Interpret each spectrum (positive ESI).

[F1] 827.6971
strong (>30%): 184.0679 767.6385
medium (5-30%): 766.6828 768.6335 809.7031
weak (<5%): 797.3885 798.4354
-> Ion formula probably C48H96N2O6P+. A better scan would help confirm this. Eluted at 1416 s.

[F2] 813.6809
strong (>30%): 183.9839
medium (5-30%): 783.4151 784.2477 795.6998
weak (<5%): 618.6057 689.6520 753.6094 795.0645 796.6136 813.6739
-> Ion formula probably C47H94N2O6P+. A better scan would help confirm this. Much of the strong signal is not assigned to this ion. Eluted at 1418 s.

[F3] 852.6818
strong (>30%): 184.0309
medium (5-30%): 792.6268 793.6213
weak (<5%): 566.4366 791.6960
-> Ion formula probably C50H95NO7P+. A better scan would help confirm this. Eluted at 1426 s.
Peak formulas, by exact mass: 792.6268 = C47H87NO6P+ (loss of C3H8O)

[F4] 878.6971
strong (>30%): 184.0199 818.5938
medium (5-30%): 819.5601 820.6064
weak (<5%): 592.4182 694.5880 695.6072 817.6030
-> Ion formula probably C52H97NO7P+. Much of the strong signal is not assigned to this ion. Eluted at 1429 s.

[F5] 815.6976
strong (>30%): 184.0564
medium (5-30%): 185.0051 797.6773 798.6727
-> Ion formula probably C47H96N2O6P+. Much of the strong signal is not assigned to this ion. Eluted at 1438 s.

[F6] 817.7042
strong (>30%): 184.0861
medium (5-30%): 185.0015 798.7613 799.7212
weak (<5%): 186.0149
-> Ion formula probably C47H96N2O6P+. The selected precursor is its M+2 isotope peak. Eluted at 1439 s.

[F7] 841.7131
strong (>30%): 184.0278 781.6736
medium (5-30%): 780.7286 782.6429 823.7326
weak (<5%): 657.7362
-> Ion formula probably C49H98N2O6P+. A better scan would help confirm this. Eluted at 1446 s.

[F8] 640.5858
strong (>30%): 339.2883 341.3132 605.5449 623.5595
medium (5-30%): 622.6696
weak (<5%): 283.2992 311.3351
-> Composition C39H78NO5+; not identified further. Eluted at 1448 s.

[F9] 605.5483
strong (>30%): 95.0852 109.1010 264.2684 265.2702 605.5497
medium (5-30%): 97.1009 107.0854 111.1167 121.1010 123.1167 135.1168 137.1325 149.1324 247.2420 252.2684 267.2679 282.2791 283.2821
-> Ion formula probably C39H73O4+. A better scan would help confirm this. Eluted at 1450 s.
Peak formulas, by exact mass: 95.0852 = C7H11+ | 97.1009 = C7H13+ | 107.0854 = C8H11+ | 109.1010 = C8H13+ | 111.1167 = C8H15+ | 121.1010 = C9H13+ | 123.1167 = C9H15+ | 135.1168 = C10H15+ | 137.1325 = C10H17+ | 149.1324 = C11H17+ | 247.2420 = C18H31+ | 267.2679 = C18H35O+ | 605.5497 = C39H73O4+ precursor

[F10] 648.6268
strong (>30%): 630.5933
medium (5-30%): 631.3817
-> Ion formula probably C42H82NO3+. Eluted at 1457 s.
Peak formulas, by exact mass: 630.5933 = C42H78O3+•

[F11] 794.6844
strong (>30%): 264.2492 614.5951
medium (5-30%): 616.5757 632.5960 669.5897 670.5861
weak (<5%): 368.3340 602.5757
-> Ion formula probably C48H92NO7+. A better scan would help confirm this. Eluted at 1458 s.

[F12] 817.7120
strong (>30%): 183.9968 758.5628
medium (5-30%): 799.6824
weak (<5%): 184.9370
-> Ion formula probably C47H98N2O6P+. A better scan would help confirm this. Much of the strong signal is not assigned to this ion. Eluted at 1463 s.

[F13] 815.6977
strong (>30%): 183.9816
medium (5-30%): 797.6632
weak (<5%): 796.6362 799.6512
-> Ion formula probably C47H96N2O6P+. A better scan would help confirm this. Much of the strong signal is not assigned to this ion. Eluted at 1466 s.

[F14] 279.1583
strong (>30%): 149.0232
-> C16H23O4+; most likely C16H22O4 as [M+H]+. No structure assigned. Likely class: Benzene and substituted derivatives. A better scan would help confirm this. Eluted at 1469 s.
Peak formulas, by exact mass: 149.0232 = C8H5O3+
Candidates for C16H22O4 [M+H]+, with the chance of each: Dibutyl phthalate, CCCCOC(=O)c1ccccc1C(=O)OCCCC 0.25 | Diisobutyl phthalate, CC(C)COC(=O)c1ccccc1C(=O)OCC(C)C 0.07 | Octyl hydrogen phthalate, CCCCCCCCOC(=O)c1ccccc1C(=O)O 0.05 | other 0.63

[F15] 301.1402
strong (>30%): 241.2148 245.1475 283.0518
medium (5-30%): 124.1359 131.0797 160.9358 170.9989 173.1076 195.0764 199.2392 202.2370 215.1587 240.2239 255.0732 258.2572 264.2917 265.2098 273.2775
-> Ion formula probably C16H22NaO4+. A better scan would help confirm this. Eluted at 1473 s.

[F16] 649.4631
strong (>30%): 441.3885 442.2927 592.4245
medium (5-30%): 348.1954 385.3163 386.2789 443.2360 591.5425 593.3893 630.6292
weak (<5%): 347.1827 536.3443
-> Ion formula probably C42H64O3P+. The selected precursor is its M+2 isotope peak. Eluted at 1480 s.

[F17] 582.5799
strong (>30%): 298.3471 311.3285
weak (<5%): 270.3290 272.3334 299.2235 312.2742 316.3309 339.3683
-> Tentatively the lipid Cer 37:0;O2 (C37H75NO3, [M+H]+). A better scan would help confirm this. Eluted at 1489 s.
Peak formulas, by exact mass: 298.3471 = C20H44N+

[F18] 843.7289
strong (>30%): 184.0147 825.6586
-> C49H100N2O6P+; most likely C49H99N2O6P as [M+H]+. No structure assigned. Eluted at 1491 s.
Peak formulas, by exact mass: 184.0147 = C7H7NO3P+

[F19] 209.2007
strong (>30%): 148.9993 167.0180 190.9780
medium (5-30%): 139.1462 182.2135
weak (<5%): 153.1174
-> Composition C13H25N2+; not identified further. A better scan would help confirm this. Much of the strong signal is not assigned to this ion. Eluted at 1492 s.

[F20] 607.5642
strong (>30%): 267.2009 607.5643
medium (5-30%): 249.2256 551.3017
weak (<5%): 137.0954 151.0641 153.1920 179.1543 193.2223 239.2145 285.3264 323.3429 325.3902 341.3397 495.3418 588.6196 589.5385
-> Composition C39H75O4+; not identified further. A better scan would help confirm this. Eluted at 1495 s.

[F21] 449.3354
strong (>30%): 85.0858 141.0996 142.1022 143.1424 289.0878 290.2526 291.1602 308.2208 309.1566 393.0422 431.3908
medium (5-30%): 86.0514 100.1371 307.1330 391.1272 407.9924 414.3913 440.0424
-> Ion formula probably C26H45N2O4+. A better scan would help confirm this. Much of the strong signal is not assigned to this ion. Eluted at 1496 s.

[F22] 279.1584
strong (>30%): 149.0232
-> C16H23O4+; most likely C16H22O4 as [M+H]+. No structure assigned. Likely class: Benzene and substituted derivatives. A better scan would help confirm this. Eluted at 1498 s.
Peak formulas, by exact mass: 149.0232 = C8H5O3+
Candidates for C16H22O4 [M+H]+, with the chance of each: Dibutyl phthalate, CCCCOC(=O)c1ccccc1C(=O)OCCCC 0.25 | Diisobutyl phthalate, CC(C)COC(=O)c1ccccc1C(=O)OCC(C)C 0.06 | Octyl hydrogen phthalate, CCCCCCCCOC(=O)c1ccccc1C(=O)O 0.05 | other 0.64

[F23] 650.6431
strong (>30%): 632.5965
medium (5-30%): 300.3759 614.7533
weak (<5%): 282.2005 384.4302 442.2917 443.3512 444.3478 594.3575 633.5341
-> Composition C42H84NO3+; not identified further. A better scan would help confirm this. Much of the strong signal is not assigned to this ion. Eluted at 1503 s.

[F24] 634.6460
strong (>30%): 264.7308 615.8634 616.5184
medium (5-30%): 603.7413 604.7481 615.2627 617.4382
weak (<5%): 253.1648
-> Reads as inorganic or metal-containing ion. Eluted at 1506 s.

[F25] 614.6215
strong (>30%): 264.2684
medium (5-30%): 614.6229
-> Tentatively the lipid Cer 42:1;O2 (C42H83NO3, [M+H-2H2O]+). Eluted at 1512 s.
Peak formulas, by exact mass: 264.2684 = C18H34N+ | 614.6229 = C42H80NO+ precursor

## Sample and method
Source: Homo sapiens
Method: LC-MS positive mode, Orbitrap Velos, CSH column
Material: plasma
Extract: modified Folch chloroform/methanol
Study: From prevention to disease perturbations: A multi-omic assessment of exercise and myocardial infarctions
